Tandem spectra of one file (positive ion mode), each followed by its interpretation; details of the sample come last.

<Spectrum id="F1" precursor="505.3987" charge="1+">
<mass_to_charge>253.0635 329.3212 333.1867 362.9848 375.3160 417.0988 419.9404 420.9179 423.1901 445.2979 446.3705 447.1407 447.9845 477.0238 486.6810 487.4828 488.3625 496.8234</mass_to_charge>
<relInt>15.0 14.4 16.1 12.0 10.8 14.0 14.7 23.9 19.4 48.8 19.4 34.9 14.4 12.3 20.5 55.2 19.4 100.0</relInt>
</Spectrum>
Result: Best ion formula, uncertain: C30H53N2O4+. This scan alone may not settle the call. Some main peaks are unassigned, so the spectrum may be mixed. Observed at 31.6 min.

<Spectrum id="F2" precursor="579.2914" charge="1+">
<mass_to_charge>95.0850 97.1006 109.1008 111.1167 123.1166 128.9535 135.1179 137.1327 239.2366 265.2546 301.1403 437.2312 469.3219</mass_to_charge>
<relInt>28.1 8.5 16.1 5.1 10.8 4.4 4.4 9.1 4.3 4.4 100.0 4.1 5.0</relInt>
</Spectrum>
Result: Main product ions: 301.1403 C16H22NaO4+, 123.1166 C9H15+, 109.1008 C8H13+, 95.0850 C7H11+. Best ion formula, uncertain: C32H44NaO8+. Observed at 31.4 min.

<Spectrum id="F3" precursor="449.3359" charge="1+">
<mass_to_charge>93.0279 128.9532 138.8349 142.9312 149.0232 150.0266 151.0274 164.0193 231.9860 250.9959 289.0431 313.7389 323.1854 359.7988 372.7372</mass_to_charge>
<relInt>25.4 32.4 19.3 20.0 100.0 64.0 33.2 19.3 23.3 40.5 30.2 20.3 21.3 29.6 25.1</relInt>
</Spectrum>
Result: Best ion formula, uncertain: C26H45N2O4+. This scan alone may not settle the call. Observed at 32.2 min.

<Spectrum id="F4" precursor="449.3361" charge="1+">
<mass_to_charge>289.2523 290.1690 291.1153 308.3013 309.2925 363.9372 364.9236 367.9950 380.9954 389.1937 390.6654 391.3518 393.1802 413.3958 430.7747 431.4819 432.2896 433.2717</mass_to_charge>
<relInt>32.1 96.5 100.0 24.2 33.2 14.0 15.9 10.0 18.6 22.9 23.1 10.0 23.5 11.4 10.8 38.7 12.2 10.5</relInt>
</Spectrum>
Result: Best ion formula, uncertain: C26H45N2O4+. This scan alone may not settle the call. Some main peaks are unassigned, so the spectrum may be mixed. Observed at 31.6 min.

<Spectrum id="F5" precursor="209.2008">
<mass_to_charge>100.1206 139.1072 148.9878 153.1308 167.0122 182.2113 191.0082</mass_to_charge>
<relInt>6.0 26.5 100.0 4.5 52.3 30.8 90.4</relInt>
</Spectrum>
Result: Reads as siloxane background ion. This scan alone may not settle the call. Observed at 31.4 min.

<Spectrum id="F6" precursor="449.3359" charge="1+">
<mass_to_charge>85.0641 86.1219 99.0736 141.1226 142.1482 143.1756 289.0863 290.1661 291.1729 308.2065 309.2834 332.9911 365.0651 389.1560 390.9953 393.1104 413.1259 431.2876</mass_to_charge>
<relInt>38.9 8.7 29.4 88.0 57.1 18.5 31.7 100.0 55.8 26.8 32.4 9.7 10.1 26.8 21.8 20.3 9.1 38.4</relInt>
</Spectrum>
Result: Best ion formula, uncertain: C26H45N2O4+. This scan alone may not settle the call. Some main peaks are unassigned, so the spectrum may be mixed. Observed at 31.0 min.

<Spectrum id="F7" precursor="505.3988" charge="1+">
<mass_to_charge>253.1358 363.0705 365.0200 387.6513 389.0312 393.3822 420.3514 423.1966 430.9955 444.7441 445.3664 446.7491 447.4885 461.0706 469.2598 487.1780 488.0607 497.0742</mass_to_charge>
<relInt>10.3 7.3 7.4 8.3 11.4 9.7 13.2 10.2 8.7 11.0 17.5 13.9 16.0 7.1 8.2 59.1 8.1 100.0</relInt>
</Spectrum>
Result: Best ion formula, uncertain: C30H53N2O4+. This scan alone may not settle the call. Some main peaks are unassigned, so the spectrum may be mixed. Observed at 31.9 min.

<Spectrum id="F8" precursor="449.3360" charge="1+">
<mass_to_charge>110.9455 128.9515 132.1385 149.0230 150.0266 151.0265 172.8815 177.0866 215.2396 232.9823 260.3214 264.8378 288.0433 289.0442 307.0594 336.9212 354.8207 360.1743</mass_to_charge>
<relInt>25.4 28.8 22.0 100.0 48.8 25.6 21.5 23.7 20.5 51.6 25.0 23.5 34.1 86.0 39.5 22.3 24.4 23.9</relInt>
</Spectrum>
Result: Best ion formula, uncertain: C26H45N2O4+. This scan alone may not settle the call. Observed at 31.8 min.

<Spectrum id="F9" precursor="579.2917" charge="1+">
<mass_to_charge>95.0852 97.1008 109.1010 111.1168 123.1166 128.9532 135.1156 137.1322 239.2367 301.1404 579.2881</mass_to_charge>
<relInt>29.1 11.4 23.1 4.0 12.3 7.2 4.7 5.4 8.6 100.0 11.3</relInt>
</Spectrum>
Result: Assigned ions: 301.1404 C16H22NaO4+, 123.1166 C9H15+, 109.1010 C8H13+, 95.0852 C7H11+. Best ion formula, uncertain: C32H44NaO8+. Observed at 32.1 min.

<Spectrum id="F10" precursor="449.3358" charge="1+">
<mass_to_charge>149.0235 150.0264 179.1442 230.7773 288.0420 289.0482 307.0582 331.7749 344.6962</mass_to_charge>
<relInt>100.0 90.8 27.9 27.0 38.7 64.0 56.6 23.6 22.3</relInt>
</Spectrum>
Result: Best ion formula, uncertain: C26H45N2O4+. This scan alone may not settle the call. Observed at 31.2 min.

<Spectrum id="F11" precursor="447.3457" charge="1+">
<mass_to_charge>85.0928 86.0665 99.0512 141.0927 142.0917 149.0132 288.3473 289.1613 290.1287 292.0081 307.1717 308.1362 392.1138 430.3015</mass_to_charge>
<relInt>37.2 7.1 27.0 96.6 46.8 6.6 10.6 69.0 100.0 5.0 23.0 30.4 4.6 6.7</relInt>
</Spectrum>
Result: Best ion formula, uncertain: C28H47O4+. Some main peaks are unassigned, so the spectrum may be mixed. Observed at 31.5 min.

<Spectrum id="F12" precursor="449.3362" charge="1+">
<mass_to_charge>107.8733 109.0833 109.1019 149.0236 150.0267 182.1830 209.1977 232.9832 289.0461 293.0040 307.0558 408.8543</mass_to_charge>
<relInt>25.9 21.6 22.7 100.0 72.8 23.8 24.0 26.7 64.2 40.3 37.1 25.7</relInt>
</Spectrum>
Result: Best ion formula, uncertain: C26H45N2O4+. This scan alone may not settle the call. Observed at 32.0 min.

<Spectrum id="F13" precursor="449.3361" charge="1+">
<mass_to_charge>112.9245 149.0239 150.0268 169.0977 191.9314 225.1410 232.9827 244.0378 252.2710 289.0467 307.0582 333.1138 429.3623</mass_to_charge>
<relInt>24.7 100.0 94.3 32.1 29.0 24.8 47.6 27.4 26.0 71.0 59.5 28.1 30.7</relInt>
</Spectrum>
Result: Best ion formula, uncertain: C26H45N2O4+. This scan alone may not settle the call. Observed at 31.6 min.

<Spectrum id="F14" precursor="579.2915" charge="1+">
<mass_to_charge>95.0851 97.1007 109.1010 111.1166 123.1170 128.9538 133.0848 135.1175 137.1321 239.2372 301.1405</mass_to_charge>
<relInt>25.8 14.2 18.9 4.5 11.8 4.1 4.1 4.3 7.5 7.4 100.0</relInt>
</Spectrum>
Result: Best ion formula, uncertain: C32H44NaO8+. Observed at 31.6 min.

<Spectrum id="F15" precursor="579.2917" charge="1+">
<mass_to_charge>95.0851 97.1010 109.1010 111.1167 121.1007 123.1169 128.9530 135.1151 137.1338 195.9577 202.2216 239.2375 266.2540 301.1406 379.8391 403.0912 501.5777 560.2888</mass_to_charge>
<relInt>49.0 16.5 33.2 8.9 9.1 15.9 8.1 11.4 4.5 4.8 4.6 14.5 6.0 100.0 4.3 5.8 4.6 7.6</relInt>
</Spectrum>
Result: Fragment formulas: 301.1406 C16H22NaO4+, 109.1010 C8H13+, 97.1010 C7H13+, 95.0851 C7H11+. Best ion formula, uncertain: C32H44NaO8+. Observed at 30.8 min.

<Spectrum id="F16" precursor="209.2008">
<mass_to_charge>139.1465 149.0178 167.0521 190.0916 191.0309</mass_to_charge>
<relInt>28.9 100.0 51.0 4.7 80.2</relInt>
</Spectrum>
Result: Best ion formula, uncertain: C13H25N2+. Possibly formed in the source. Some main peaks are unassigned, so the spectrum may be mixed. Observed at 31.6 min.

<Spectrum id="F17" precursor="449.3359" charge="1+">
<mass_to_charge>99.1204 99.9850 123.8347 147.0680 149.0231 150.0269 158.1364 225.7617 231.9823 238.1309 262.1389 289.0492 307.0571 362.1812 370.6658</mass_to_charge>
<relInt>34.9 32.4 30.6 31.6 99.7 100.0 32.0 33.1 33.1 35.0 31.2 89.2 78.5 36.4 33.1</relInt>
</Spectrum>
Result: Best ion formula, uncertain: C26H45N2O4+. This scan alone may not settle the call. Observed at 31.0 min.

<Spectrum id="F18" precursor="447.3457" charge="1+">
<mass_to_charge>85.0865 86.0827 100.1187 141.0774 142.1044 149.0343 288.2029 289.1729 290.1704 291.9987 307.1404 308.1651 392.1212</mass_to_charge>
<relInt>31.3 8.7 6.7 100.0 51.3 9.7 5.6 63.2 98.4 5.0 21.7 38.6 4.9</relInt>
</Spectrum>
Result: Best ion formula, uncertain: C28H47O4+. This scan alone may not settle the call. Some main peaks are unassigned, so the spectrum may be mixed. Observed at 30.8 min.

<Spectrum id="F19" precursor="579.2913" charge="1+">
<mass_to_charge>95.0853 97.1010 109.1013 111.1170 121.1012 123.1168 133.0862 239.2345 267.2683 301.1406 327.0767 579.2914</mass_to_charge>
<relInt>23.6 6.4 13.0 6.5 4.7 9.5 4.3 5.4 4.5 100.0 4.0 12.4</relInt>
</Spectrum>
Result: Fragment formulas: 301.1406 C16H22NaO4+, 123.1168 C9H15+, 111.1170 C8H15+, 109.1013 C8H13+, 97.1010 C7H13+, 95.0853 C7H11+. Best ion formula, uncertain: C32H44NaO8+. Observed at 31.0 min.

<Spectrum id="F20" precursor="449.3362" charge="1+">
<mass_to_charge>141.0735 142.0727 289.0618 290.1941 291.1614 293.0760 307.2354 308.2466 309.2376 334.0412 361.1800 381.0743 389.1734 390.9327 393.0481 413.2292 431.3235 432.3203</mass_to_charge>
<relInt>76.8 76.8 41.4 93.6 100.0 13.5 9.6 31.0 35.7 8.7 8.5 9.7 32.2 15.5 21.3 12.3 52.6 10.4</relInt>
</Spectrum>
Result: Best ion formula, uncertain: C26H45N2O4+. This scan alone may not settle the call. Observed at 32.0 min.

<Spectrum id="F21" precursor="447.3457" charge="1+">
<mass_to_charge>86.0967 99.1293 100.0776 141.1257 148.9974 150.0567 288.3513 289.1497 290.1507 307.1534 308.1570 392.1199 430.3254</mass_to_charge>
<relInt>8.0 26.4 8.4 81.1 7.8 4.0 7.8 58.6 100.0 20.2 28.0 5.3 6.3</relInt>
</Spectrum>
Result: Best ion formula, uncertain: C28H47O4+. This scan alone may not settle the call. Some main peaks are unassigned, so the spectrum may be mixed. Observed at 31.9 min.

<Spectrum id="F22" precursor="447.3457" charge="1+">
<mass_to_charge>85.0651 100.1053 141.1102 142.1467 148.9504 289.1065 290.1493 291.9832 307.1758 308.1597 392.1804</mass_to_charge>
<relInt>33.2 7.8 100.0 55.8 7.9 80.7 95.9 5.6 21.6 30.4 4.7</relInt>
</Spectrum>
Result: Best ion formula, uncertain: C28H47O4+. Some main peaks are unassigned, so the spectrum may be mixed. Observed at 31.1 min.

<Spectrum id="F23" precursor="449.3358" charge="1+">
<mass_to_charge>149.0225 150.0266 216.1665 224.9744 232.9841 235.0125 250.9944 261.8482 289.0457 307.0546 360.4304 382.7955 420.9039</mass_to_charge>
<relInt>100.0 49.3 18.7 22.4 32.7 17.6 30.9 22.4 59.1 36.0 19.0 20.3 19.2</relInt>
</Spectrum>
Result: Best ion formula, uncertain: C26H45N2O4+. This scan alone may not settle the call. Observed at 31.4 min.

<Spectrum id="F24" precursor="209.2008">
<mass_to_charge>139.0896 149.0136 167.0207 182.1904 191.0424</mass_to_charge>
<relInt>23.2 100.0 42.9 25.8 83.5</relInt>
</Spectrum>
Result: Reads as siloxane background ion. This scan alone may not settle the call. Observed at 31.2 min.

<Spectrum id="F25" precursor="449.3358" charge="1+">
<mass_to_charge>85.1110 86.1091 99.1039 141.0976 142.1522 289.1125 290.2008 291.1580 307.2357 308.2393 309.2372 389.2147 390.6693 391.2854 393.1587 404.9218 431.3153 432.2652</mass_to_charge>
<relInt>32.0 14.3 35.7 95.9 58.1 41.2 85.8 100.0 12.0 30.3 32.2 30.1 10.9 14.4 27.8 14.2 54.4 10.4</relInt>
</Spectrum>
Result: Best ion formula, uncertain: C26H45N2O4+. This scan alone may not settle the call. Observed at 31.4 min.

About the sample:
Source: Homo sapiens
Preparation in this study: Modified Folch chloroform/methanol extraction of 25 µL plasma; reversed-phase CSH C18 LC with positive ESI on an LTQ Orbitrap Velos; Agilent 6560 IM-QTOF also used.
Extract: modified Folch chloroform/methanol
Method: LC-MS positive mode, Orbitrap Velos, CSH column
Material: plasma
Data set: From prevention to disease perturbations: A multi-omic assessment of exercise and myocardial infarctions
